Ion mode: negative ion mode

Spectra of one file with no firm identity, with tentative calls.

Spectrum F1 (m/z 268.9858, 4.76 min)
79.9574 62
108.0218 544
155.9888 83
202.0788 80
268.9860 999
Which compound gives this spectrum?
Likely formula C12H9ClO3S ([M-H]-, ion C12H8ClO3S-). What was isolated is the M+2 isotope of that ion. (p = 0.87)

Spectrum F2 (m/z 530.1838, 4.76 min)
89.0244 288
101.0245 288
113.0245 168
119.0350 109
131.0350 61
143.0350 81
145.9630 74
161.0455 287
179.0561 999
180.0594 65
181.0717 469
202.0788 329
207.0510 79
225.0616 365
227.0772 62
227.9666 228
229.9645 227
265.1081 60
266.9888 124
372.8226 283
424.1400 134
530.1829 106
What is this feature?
Likely formula C30H29NO8 ([M-H]-, ion C30H28NO8-). This scan alone may not settle the call. (p = 0.89).
Assigned peaks: 89.0244 = C3H5O3-; 101.0245 = C4H5O3-; 113.0245 = C5H5O3-; 119.0350 = C4H7O4-; 131.0350 = C5H7O4-; 143.0350 = C6H7O4-; 161.0455 = C6H9O5-; 179.0561 = C6H11O6-; 181.0717 = C6H13O6-; 207.0510 = C7H11O7-; 225.0616 = C7H13O8-; 227.0772 = C7H15O8-; 265.1081 = C14H17O5-; 424.1400 = C23H22NO7-; 530.1829 = precursor

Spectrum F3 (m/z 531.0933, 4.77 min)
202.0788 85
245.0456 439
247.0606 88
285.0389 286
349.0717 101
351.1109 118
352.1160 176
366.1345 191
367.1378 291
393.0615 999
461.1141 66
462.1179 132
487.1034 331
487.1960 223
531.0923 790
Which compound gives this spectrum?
Likely formula C28H20O11 ([M-H]-, ion C28H19O11-). (p = 0.82).
Assigned peaks: 245.0456 = C13H9O5-; 247.0606 = C13H11O5-; 349.0717 = C20H13O6-; 393.0615 = C21H13O8-; 487.1034 = C27H19O9-; 531.0923 = precursor

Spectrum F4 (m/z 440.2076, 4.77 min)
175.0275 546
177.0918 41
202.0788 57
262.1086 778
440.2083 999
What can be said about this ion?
Best ion formula, uncertain: C25H30NO6-. (p = 0.84).
Assigned peaks: 175.0275 = C9H5NO3-•; 177.0918 = C11H13O2-; 262.1086 = C14H16NO4-; 440.2083 = precursor

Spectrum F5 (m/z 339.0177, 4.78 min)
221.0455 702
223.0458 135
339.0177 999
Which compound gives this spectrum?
Best ion formula, uncertain: C14H11O8S-. This scan alone may not settle the call. (p = 0.81).
Assigned peaks: 221.0455 = C11H9O5-; 339.0177 = precursor

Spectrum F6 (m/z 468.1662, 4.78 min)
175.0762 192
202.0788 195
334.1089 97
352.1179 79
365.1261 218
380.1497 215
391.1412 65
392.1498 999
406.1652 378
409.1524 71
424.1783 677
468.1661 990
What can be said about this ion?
Likely formula C25H27NO8 ([M-H]-, ion C25H26NO8-). (p = 0.87).
Assigned peaks: 175.0762 = C11H11O2-; 334.1089 = C20H16NO4-; 365.1261 = C21H19NO5-•; 380.1497 = C22H22NO5-; 392.1498 = C23H22NO5-; 406.1652 = C24H24NO5-; 468.1661 = precursor

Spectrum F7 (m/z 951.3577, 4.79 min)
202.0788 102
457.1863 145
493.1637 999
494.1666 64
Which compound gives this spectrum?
Best ion formula, uncertain: C50H60ClO16-. This ion alone may not settle the call. (p = 0.82).
Assigned peaks: 457.1863 = C25H29O8-; 493.1637 = C25H30ClO8-

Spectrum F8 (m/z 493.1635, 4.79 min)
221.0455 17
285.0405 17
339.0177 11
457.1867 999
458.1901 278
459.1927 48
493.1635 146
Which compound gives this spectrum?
Best ion formula, uncertain: C25H30ClO8-. (p = 0.57).
Assigned peaks: 457.1867 = C25H29O8-; 493.1635 = precursor

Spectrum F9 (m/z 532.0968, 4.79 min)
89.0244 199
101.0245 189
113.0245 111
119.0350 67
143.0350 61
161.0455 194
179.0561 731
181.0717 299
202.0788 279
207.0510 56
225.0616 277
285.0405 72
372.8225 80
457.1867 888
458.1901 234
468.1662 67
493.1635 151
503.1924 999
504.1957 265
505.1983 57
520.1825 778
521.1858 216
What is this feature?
Ion formula C28H19O11-; adduct and structure open. What was isolated is the M+1 isotope of that ion.

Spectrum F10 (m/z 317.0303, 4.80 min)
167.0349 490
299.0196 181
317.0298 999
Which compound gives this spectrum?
Ion formula C15H9O8-; adduct and structure open. This scan alone may not settle the call.

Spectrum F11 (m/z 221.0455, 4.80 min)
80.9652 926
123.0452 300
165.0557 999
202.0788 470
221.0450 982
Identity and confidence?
Ion formula C11H9O5-; adduct and structure open.

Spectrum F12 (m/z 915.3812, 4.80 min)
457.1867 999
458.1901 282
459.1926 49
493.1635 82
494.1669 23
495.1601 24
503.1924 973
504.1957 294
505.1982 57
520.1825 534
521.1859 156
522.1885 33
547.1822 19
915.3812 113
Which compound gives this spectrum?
Best ion formula, uncertain: C50H59O16-. This scan alone may not settle the call. (p = 0.82).
Assigned peaks: 457.1867 = C25H29O8-; 503.1924 = C26H31O10-; 915.3812 = precursor

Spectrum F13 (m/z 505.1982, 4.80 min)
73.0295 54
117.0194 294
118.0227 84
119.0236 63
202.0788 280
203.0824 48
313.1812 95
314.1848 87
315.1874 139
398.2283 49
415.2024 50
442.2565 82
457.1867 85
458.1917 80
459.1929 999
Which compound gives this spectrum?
Best ion formula, uncertain: C26H31O10-. What was isolated is the M+2 isotope of that ion.

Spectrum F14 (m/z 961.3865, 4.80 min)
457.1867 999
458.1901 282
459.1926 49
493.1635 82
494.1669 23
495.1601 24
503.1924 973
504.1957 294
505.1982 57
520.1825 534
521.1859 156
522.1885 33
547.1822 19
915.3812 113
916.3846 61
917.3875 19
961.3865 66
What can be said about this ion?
Best ion formula, uncertain: C51H61O18-. This ion alone may not settle the call. (p = 0.81).
Assigned peaks: 457.1867 = C25H29O8-; 503.1924 = C26H31O10-; 915.3812 = C50H59O16-; 961.3865 = precursor

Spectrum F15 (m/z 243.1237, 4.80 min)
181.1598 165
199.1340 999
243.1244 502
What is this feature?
Likely formula C12H20O5 ([M-H]-, ion C12H19O5-). This scan alone may not settle the call. (p = 0.88).
Assigned peaks: 199.1340 = C11H19O3-; 243.1244 = precursor
